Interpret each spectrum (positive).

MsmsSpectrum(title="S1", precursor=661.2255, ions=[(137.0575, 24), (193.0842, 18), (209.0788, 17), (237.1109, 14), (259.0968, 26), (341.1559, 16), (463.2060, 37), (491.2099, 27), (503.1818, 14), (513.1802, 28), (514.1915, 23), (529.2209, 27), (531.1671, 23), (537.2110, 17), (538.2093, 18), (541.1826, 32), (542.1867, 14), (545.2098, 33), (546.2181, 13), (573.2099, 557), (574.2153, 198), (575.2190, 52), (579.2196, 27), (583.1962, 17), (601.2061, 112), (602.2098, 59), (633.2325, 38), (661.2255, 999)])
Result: Likely CC(=O)OC1(C)C(=O)C2=COC3(C=C2C(=C2C(=O)C(C)(OC(C)=O)C(=O)C4=COC5(CCCC(C)O5)CC42)C1=O)CCCC(C)O3 or a close isomer (C34H38O12, [M+Na]+). Elutes at 4.3 min.
Peaks: 661.2255 C34H38NaO12+ precursor; 633.2325 C33H38NaO11+ loss of CO; 545.2098 C30H34NaO8+; 531.1671 C30H27O9+; 259.0968 C15H15O4+
Structure candidates for C34H38O12 [M+Na]+, most likely first: 0.37 CC(=O)OC1(C)C(=O)C2=COC3(C=C2C(=C2C(=O)C(C)(OC(C)=O)C(=O)C4=COC5(CCCC(C)O5)CC42)C1=O)CCCC(C)O3; 0.63 other

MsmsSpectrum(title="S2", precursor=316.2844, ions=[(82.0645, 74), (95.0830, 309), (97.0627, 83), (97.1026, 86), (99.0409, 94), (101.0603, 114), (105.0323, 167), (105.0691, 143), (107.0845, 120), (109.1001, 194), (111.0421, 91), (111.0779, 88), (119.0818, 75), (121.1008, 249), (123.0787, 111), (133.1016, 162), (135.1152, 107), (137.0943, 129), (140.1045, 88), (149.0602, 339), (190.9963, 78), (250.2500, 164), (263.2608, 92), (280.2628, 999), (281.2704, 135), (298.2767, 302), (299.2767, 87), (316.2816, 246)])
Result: Best ion formula, uncertain: C18H38NO3+. Elutes at 4.3 min.
Peaks: 316.2816 C18H38NO3+ precursor; 280.2628 C18H34NO+ loss of 2 H2O; 250.2500 C17H32N+ loss of CH6O3; 137.0943 C9H13O+; 135.1152 C10H15+; 133.1016 C10H13+; 121.1008 C9H13+; 109.1001 C8H13+; 107.0845 C8H11+; 105.0691 C8H9+; 101.0603 C5H9O2+; 82.0645 C5H8N+

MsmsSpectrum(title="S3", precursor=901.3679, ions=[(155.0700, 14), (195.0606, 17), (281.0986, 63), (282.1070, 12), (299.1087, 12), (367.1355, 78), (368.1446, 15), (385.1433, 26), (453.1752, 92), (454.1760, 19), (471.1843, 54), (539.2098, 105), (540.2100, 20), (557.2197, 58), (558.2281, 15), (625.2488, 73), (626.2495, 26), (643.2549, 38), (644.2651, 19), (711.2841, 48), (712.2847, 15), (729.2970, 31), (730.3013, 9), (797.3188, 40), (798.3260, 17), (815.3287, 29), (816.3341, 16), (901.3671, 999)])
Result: Likely CC(O)CC(=O)OC(C)CC(=O)OC(C)CC(=O)OC(C)CC(=O)OC(C)CC(=O)OC(C)CC(=O)OC(C)CC(=O)OC(C)CC(=O)OC(C)CC(=O)OC(C)CC(=O)O (C40H62O21, [M+Na]+). Class: Carboxylic acids and derivatives. Elutes at 4.7 min.
Peaks: 901.3671 C40H62NaO21+ precursor; 453.1752 C22H29O10+; 299.1087 C12H20NaO7+; 195.0606 C8H12NaO4+; 155.0700 C8H11O3+
Structure candidates for C40H62O21 [M+Na]+, most likely first: 0.75 CC(O)CC(=O)OC(C)CC(=O)OC(C)CC(=O)OC(C)CC(=O)OC(C)CC(=O)OC(C)CC(=O)OC(C)CC(=O)OC(C)CC(=O)OC(C)CC(=O)OC(C)CC(=O)O; 0.25 other

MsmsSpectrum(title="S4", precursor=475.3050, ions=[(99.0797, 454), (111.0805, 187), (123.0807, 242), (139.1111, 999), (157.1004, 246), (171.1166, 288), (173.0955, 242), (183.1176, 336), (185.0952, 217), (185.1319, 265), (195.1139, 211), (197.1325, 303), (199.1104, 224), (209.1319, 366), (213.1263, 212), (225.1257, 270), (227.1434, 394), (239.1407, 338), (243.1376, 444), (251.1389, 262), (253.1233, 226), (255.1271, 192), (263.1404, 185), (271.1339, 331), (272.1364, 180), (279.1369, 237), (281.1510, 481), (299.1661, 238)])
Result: Best ion formula, uncertain: C28H43O6+. Elutes at 3.9 min.
Peaks: 271.1339 C17H19O3+; 253.1233 C17H17O2+; 243.1376 C16H19O2+; 239.1407 C17H19O+; 227.1434 C16H19O+; 225.1257 C16H17O+; 213.1263 C15H17O+; 209.1319 C16H17+; 199.1104 C14H15O+; 197.1325 C15H17+; 185.1319 C14H17+; 185.0952 C13H13O+; 183.1176 C14H15+; 173.0955 C12H13O+; 171.1166 C13H15+; 157.1004 C12H13+; 139.1111 C9H15O+; 111.0805 C7H11O+; 99.0797 C6H11O+

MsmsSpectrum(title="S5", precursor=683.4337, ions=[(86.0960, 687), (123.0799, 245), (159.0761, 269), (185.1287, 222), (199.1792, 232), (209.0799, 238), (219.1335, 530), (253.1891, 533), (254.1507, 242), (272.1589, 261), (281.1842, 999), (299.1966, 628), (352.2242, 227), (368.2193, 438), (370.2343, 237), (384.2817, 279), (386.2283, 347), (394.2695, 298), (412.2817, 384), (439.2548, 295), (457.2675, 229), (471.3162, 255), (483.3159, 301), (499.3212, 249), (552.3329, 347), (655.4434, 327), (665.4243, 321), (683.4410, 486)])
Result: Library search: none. No confident formula. Precursor loses H2O to 665.4243. Small ions: 86.0960 C5H12N+. Elutes at 4.4 min.

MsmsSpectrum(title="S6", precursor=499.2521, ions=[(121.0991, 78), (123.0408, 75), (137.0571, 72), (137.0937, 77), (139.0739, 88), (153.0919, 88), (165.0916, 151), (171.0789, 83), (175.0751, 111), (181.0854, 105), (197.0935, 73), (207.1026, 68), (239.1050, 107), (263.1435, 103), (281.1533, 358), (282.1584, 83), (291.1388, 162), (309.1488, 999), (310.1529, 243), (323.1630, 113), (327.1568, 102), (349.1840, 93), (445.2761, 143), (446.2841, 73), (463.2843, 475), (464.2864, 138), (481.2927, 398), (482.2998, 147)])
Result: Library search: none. No confident formula. Small ions: 165.0916 C10H13O2+. Elutes at 4.5 min.

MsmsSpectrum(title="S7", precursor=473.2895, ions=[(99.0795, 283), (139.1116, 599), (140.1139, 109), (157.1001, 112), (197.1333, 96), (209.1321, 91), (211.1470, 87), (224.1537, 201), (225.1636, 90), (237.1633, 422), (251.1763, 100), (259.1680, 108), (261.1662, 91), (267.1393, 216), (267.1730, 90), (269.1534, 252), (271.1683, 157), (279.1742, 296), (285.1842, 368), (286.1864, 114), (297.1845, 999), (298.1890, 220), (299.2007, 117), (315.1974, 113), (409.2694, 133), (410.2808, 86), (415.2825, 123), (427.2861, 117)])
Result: Best ion formula, uncertain: C28H41O6+. Elutes at 4.3 min.
Peaks: 427.2861 C27H39O4+ loss of CH2O2; 415.2825 C26H39O4+ loss of C2H2O2; 409.2694 C27H37O3+ loss of CH2O2 + H2O; 299.2007 C20H27O2+; 297.1845 C20H25O2+; 285.1842 C19H25O2+; 279.1742 C20H23O+; 271.1683 C18H23O2+; 269.1534 C18H21O2+; 267.1730 C19H23O+; 259.1680 C17H23O2+; 251.1763 C19H23+; 237.1633 C18H21+; 225.1636 C17H21+; 211.1470 C16H19+; 209.1321 C16H17+; 197.1333 C15H17+; 157.1001 C12H13+; 139.1116 C9H15O+; 99.0795 C6H11O+

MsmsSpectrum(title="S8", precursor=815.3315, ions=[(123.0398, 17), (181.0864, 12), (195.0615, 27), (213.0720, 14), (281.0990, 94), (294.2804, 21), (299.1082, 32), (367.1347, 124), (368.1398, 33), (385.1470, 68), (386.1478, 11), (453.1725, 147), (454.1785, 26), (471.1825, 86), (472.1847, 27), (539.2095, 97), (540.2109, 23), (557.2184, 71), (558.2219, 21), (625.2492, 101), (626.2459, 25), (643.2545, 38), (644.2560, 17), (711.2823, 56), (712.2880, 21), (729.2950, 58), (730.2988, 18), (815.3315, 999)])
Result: Likely CC(O)CC(=O)OC(C)CC(=O)OC(C)CC(=O)OC(C)CC(=O)OC(C)CC(=O)OC(C)CC(=O)OC(C)CC(=O)OC(C)CC(=O)OC(C)CC(=O)O (C36H56O19, [M+Na]+). Class: Carboxylic acids and derivatives. Elutes at 4.6 min.
Peaks: 815.3315 C36H56NaO19+ precursor; 299.1082 C12H20NaO7+; 213.0720 C8H14NaO5+; 195.0615 C8H12NaO4+; 181.0864 C10H13O3+
Structure candidates for C36H56O19 [M+Na]+, most likely first: 0.71 CC(O)CC(=O)OC(C)CC(=O)OC(C)CC(=O)OC(C)CC(=O)OC(C)CC(=O)OC(C)CC(=O)OC(C)CC(=O)OC(C)CC(=O)OC(C)CC(=O)O; 0.29 other

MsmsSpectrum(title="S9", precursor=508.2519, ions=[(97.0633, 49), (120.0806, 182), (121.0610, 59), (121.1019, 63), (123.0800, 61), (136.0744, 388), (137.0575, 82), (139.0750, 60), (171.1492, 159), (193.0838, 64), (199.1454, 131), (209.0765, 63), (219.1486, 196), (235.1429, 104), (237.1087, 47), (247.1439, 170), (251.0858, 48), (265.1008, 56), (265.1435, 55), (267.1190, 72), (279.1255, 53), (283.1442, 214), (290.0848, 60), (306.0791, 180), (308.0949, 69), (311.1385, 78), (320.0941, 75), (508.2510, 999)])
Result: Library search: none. No confident formula. Small ions: 121.1019 C9H13+, 120.0806 C8H10N+. Elutes at 4.2 min.

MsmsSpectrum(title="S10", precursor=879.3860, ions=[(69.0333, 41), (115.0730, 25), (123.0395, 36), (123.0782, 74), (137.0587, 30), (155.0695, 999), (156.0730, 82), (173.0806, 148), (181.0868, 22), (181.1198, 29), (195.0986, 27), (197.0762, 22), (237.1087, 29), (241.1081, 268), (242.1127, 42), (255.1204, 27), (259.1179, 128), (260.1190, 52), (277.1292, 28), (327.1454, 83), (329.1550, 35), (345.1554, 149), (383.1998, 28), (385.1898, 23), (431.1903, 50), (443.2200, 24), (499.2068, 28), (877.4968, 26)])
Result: Tentatively CC(O)CC(=O)OC(C)CC(=O)OC(C)CC(=O)OC(C)CC(=O)OC(C)CC(=O)OC(C)CC(=O)OC(C)CC(=O)OC(C)CC(=O)OC(C)CC(=O)OC(C)CC(=O)O (C40H62O21, [M+H]+). Class: Carboxylic acids and derivatives. Elutes at 4.7 min.
Peaks: 431.1903 C20H31O10+; 345.1554 C16H25O8+; 259.1179 C12H19O6+; 241.1081 C12H17O5+; 173.0806 C8H13O4+; 155.0695 C8H11O3+; 69.0333 C4H5O+
Structure candidates for C40H62O21 [M+H]+, most likely first: 0.60 CC(O)CC(=O)OC(C)CC(=O)OC(C)CC(=O)OC(C)CC(=O)OC(C)CC(=O)OC(C)CC(=O)OC(C)CC(=O)OC(C)CC(=O)OC(C)CC(=O)OC(C)CC(=O)O; 0.40 other

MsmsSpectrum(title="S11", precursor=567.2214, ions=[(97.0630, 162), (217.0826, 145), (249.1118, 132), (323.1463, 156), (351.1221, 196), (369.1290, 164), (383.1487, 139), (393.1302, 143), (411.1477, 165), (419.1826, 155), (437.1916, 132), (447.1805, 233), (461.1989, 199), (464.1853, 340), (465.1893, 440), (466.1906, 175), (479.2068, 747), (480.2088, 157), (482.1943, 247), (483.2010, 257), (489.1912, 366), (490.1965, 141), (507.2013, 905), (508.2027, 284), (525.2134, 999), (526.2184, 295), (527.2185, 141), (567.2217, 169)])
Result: Likely formula C31H34O10 ([M+H]+, ion C31H35O10+). Elutes at 3.7 min.
Peaks: 567.2217 C31H35O10+ precursor; 525.2134 C29H33O9+ loss of C2H2O; 507.2013 C29H31O8+ loss of C2H4O2; 489.1912 C29H29O7+ loss of C2H6O3; 483.2010 C27H31O8+ loss of C4H4O2; 479.2068 C28H31O7+ loss of C3H4O3; 465.1893 C27H29O7+; 447.1805 C27H27O6+; 437.1916 C26H29O6+; 419.1826 C26H27O5+; 393.1302 C23H21O6+; 383.1487 C22H23O6+; 369.1290 C21H21O6+; 351.1221 C21H19O5+; 323.1463 C17H23O6+; 249.1118 C14H17O4+

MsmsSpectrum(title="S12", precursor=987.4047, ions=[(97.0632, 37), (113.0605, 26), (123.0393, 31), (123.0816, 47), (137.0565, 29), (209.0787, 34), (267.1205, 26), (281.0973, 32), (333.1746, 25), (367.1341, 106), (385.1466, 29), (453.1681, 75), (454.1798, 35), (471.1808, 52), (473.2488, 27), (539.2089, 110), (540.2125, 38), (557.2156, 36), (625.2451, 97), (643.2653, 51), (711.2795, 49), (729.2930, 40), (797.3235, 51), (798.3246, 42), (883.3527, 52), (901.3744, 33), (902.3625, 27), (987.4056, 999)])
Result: Likely formula C44H68O23 ([M+Na]+, ion C44H68NaO23+). Class: Carboxylic acids and derivatives. Elutes at 4.9 min.
Peaks: 987.4056 C44H68NaO23+ precursor; 557.2156 C24H38NaO13+; 113.0605 C6H9O2+
Structure candidates for C44H68O23 [M+Na]+, most likely first: 0.20 CC(O)CC(=O)OC(C)CC(=O)OC(C)CC(=O)OC(C)CC(=O)OC(C)CC(=O)OC(C)CC(=O)OC(C)CC(=O)OC(C)CC(=O)OC(C)CC(=O)OC(C)CC(=O)OC(C)CC(=O)O (in silico); 0.80 other

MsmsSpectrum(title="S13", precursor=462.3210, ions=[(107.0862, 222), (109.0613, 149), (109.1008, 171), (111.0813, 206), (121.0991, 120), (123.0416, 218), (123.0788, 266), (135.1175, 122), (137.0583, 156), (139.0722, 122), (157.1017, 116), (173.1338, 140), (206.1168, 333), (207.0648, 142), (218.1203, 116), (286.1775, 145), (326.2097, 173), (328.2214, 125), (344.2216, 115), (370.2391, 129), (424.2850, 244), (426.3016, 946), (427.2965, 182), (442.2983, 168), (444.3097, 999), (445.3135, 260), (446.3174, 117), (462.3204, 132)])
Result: Best ion formula, uncertain: C27H44NO5+. Elutes at 3.9 min.
Peaks: 462.3204 C27H44NO5+ precursor; 444.3097 C27H42NO4+ loss of H2O; 426.3016 C27H40NO3+ loss of 2 H2O; 344.2216 C21H30NO3+; 286.1775 C18H24NO2+; 207.0648 C11H11O4+; 206.1168 C12H16NO2+; 157.1017 C12H13+; 135.1175 C10H15+; 111.0813 C7H11O+; 109.1008 C8H13+; 107.0862 C8H11+

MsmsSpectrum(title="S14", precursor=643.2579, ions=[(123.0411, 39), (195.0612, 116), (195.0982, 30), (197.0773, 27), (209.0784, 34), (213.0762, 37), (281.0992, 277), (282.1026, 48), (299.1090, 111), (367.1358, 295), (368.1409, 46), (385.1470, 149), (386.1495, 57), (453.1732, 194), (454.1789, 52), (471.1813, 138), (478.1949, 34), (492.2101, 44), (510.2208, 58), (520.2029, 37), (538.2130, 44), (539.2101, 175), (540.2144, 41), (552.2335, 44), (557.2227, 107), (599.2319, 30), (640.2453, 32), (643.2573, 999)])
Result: Likely CC(O)CC(=O)OC(C)CC(=O)OC(C)CC(=O)OC(C)CC(=O)OC(C)CC(=O)OC(C)CC(=O)OC(C)CC(=O)O (C28H44O15, [M+Na]+). Class: Carboxylic acids and derivatives. Elutes at 4.2 min.
Peaks: 213.0762 C10H13O5+; 197.0773 C8H14NaO4+; 195.0982 C9H16NaO3+; 195.0612 C8H12NaO4+
Structure candidates for C28H44O15 [M+Na]+, most likely first: 0.76 CC(O)CC(=O)OC(C)CC(=O)OC(C)CC(=O)OC(C)CC(=O)OC(C)CC(=O)OC(C)CC(=O)OC(C)CC(=O)O; 0.24 other

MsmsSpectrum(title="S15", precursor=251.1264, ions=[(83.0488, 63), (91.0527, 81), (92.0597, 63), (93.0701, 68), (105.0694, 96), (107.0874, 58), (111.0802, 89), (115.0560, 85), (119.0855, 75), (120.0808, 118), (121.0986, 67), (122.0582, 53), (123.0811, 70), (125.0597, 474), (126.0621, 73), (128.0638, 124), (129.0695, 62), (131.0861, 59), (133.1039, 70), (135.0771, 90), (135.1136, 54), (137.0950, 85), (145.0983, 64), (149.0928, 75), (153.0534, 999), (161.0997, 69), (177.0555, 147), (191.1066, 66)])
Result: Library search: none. Ranked ion formulas (unconfirmed): C14H19O4+, score 0.20. Small ions: 131.0861 C10H11+, 120.0808 C8H10N+, 119.0855 C9H11+, 105.0694 C8H9+, 93.0701 C7H9+. Elutes at 3.6 min.

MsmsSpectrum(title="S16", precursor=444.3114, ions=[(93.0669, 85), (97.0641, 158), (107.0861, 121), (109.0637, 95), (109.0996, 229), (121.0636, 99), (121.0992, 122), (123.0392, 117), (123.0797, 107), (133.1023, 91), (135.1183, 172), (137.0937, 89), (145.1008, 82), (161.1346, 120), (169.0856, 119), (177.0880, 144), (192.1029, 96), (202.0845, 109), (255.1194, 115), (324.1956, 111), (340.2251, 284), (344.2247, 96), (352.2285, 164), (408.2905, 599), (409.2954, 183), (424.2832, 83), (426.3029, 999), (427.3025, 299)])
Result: Composition C27H42NO4+; not identified further. Elutes at 4.8 min.

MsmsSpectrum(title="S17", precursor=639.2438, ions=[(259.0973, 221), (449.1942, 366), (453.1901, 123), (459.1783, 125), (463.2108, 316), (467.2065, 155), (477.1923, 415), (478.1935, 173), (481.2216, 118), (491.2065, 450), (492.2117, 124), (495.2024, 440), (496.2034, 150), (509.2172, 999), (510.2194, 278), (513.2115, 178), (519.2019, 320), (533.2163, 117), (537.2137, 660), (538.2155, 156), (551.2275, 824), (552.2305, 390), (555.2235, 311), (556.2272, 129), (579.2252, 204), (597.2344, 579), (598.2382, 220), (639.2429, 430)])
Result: [M+H]+ of C34H38O12; a weak lead is CC(=O)OC1(C)C(=O)C2=COC3(C=C2C(=C2C(=O)C(C)(OC(C)=O)C(=O)C4=COC5(CCCC(C)O5)CC42)C1=O)CCCC(C)O3 or something close to it. Elutes at 3.7 min.
Peaks: 639.2429 C34H39O12+ precursor; 597.2344 C32H37O11+ loss of C2H2O; 555.2235 C30H35O10+ loss of C4H4O2; 551.2275 C31H35O9+ loss of C3H4O3; 537.2137 C30H33O9+; 533.2163 C31H33O8+; 519.2019 C30H31O8+; 513.2115 C28H33O9+; 509.2172 C29H33O8+; 495.2024 C28H31O8+; 481.2216 C28H33O7+; 463.2108 C28H31O6+; 459.1783 C28H27O6+; 453.1901 C26H29O7+; 449.1942 C27H29O6+; 259.0973 C15H15O4+
Structure candidates for C34H38O12 [M+H]+, most likely first: 0.35 CC(=O)OC1(C)C(=O)C2=COC3(C=C2C(=C2C(=O)C(C)(OC(C)=O)C(=O)C4=COC5(CCCC(C)O5)CC42)C1=O)CCCC(C)O3; 0.05 Cochliodone H, CC(=O)OC1(C)C(=O)C2=COC(CCCC(C)O)=CC2=C(C2=C3CC4(CCCC(C)O4)OC=C3C(=O)C(C)(OC(C)=O)C2=O)C1=O; 0.03 Cochliodone E, CC(=O)OC1(C)C(=O)C2=COC(CCCC(C)O)=CC2=C(C2=C3C=C(CCCC(C)O)OC=C3C(=O)C(C)(OC(C)=O)C2=O)C1=O; 0.57 other

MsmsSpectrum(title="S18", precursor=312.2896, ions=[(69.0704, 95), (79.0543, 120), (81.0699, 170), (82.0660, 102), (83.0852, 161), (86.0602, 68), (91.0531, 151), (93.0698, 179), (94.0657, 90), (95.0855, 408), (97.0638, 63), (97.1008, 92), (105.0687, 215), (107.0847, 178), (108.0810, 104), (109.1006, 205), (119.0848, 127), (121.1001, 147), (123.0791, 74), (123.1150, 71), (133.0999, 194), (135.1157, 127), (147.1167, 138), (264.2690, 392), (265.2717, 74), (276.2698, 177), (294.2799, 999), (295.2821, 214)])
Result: Tentatively the lipid SPB 19:2;O2 (C19H37NO2, [M+H]+). Elutes at 4.5 min.
Peaks: 294.2799 C19H36NO+ loss of H2O; 264.2690 C18H34N+ loss of CH4O2; 147.1167 C11H15+; 135.1157 C10H15+; 133.0999 C10H13+; 123.1150 C9H15+; 121.1001 C9H13+; 119.0848 C9H11+; 109.1006 C8H13+; 108.0810 C7H10N+; 107.0847 C8H11+; 105.0687 C8H9+; 97.1008 C7H13+; 97.0638 C6H9O+; 95.0855 C7H11+; 94.0657 C6H8N+; 93.0698 C7H9+; 91.0531 C7H7+; 86.0602 C4H8NO+; 83.0852 C6H11+; 82.0660 C5H8N+; 81.0699 C6H9+; 79.0543 C6H7+; 69.0704 C5H9+

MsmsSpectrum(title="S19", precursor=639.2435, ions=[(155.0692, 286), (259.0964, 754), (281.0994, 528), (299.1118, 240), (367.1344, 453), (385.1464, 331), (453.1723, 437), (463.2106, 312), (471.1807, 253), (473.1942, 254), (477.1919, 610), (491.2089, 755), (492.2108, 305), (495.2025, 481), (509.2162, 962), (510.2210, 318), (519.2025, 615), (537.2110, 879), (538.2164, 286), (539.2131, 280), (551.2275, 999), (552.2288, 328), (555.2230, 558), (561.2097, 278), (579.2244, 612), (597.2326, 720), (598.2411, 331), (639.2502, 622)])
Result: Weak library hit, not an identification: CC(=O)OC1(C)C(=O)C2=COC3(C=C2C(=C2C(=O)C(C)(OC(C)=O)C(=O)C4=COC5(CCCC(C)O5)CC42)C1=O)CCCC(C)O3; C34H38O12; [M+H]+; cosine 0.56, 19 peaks. Ranked ion formulas (unconfirmed): C34H39O12+, score 0.20. Precursor loses C2H2O to 597.2326, C6H10O5 to 477.1919, C6H8O6 to 463.2106. Elutes at 4.2 min.

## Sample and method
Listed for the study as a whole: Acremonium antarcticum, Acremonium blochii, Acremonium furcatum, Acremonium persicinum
MS platform: impact HD
Preparation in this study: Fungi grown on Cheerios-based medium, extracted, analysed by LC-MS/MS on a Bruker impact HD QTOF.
Sample metadata: method: LC-MS/MS, Bruker impact HD; medium: Cheerios-based medium
Title: Metabolomic fungi samples grown on a Cheerios-based medium
